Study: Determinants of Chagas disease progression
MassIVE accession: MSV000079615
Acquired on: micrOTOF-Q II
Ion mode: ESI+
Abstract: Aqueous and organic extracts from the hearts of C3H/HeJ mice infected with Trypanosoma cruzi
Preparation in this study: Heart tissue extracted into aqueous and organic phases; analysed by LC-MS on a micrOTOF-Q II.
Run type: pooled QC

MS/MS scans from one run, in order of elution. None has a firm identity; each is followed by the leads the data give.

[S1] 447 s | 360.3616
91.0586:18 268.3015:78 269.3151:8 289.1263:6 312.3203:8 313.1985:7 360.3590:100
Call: [M]+ of C25H46N; a weak lead is Cetalkonium, CCCCCCCCCCCCCCCC[N+](C)(C)Cc1ccccc1 or something close to it. Estimated probability 0.62.
Chance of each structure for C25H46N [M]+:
- Cetalkonium, CCCCCCCCCCCCCCCC[N+](C)(C)Cc1ccccc1: 62%
- benzyl-(2-ethyltetradecyl)-dimethylazanium, CCCCCCCCCCCCC(CC)C[N+](C)(C)Cc1ccccc1: 5%
- not listed: 33%
Fragment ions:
- 268.3015 = C18H38N+ (C7H8 lost)
- 360.3590 = C25H46N+ precursor

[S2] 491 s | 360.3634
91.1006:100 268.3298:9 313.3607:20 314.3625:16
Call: Best ion formula, uncertain: C25H46N+. A better scan would help confirm this.

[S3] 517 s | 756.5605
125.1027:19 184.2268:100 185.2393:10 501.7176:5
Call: Best ion formula, uncertain: C42H79NO8P+. Much of the strong signal is not assigned to this ion.

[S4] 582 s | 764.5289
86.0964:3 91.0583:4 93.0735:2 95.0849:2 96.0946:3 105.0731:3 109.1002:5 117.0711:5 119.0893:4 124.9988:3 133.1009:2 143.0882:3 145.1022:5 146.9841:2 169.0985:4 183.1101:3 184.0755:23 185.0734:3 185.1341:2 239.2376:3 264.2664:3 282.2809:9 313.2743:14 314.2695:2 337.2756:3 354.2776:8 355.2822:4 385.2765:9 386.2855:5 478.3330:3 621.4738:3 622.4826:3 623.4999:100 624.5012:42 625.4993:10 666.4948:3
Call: Ion formula C43H75NO8P+; adduct and structure open.

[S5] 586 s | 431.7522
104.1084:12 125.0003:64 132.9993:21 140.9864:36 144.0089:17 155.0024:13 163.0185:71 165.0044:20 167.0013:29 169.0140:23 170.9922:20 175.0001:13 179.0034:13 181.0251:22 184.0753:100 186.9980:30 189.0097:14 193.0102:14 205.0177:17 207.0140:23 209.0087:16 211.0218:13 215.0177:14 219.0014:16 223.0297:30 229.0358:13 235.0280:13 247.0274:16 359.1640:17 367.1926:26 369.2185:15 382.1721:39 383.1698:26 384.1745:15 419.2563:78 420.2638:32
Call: Fragments with one fitting formula: 104.1084 C5H14NO+.
